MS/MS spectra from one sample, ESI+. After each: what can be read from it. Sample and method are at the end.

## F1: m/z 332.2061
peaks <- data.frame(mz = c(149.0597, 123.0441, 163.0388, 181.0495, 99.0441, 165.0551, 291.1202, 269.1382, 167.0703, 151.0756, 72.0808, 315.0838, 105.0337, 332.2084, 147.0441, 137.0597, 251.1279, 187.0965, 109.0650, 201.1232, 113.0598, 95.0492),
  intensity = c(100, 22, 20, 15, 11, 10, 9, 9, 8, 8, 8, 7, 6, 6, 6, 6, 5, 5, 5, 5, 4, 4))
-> Ion formula probably C16H30NO6+. This scan alone may not settle the call. RT 2.6 min.
Fragment ions: 332.2084 = precursor; 269.1382 = C14H21O5+; 251.1279 = C14H19O4+; 187.0965 = C9H15O4+; 181.0495 = C9H9O4+; 167.0703 = C9H11O3+; 165.0551 = C9H9O3+; 163.0388 = C9H7O3+; 151.0756 = C9H11O2+; 149.0597 = C9H9O2+; 147.0441 = C9H7O2+; 137.0597 = C8H9O2+; 123.0441 = C7H7O2+; 113.0598 = C6H9O2+; 109.0650 = C7H9O+; 105.0337 = C7H5O+; 99.0441 = C5H7O2+; 95.0492 = C6H7O+; 72.0808 = C4H10N+

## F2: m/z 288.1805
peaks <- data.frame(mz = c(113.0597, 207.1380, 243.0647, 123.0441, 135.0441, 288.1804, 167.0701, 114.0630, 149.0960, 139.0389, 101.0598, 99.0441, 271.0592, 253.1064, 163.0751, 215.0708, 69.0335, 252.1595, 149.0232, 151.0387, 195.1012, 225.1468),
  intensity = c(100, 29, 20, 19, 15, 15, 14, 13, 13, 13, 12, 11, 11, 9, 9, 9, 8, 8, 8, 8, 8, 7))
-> Ion formula probably C14H26NO5+. This scan alone may not settle the call. RT 2.6 min.
Fragment ions: 288.1804 = precursor; 252.1595 = C14H22NO3+; 207.1380 = C13H19O2+; 195.1012 = C11H15O3+; 151.0387 = C8H7O3+; 149.0960 = C10H13O+; 149.0232 = C8H5O3+; 139.0389 = C7H7O3+; 135.0441 = C8H7O2+; 123.0441 = C7H7O2+; 113.0597 = C6H9O2+; 101.0598 = C5H9O2+; 99.0441 = C5H7O2+; 69.0335 = C4H5O+

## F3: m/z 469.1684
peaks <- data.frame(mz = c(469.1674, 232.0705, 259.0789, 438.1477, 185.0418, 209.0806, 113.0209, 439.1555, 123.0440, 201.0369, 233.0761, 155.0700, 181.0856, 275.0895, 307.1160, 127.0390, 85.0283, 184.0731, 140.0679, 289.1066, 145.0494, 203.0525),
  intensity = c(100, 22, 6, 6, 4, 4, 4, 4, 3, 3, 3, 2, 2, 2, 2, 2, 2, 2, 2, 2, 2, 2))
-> Tentatively COc1cc(C=CCO)cc(OC)c1OC(CO)COC1OC(CO)C(O)C(O)C1O or a related isomer (C20H30O11, [M+Na]+). RT 2.6 min.
Ranked candidates for C20H30O11 [M+Na]+: COc1cc(C=CCO)cc(OC)c1OC(CO)COC1OC(CO)C(O)C(O)C1O: 59%; none of these: 41%
Fragment ions: 469.1674 = precursor; 307.1160 = C14H20NaO6+; 275.0895 = C13H16NaO5+; 259.0789 = C9H16NaO7+; 232.0705 = C11H13NaO4+•; 209.0806 = C11H13O4+; 203.0525 = C6H12NaO6+; 201.0369 = C6H10NaO6+; 185.0418 = C6H10NaO5+; 181.0856 = C10H13O3+; 155.0700 = C8H11O3+; 145.0494 = C6H9O4+; 127.0390 = C6H7O3+; 123.0440 = C7H7O2+; 113.0209 = C3H6NaO3+; 85.0283 = C4H5O2+

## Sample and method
Mass spectrometer: Q Exactive
This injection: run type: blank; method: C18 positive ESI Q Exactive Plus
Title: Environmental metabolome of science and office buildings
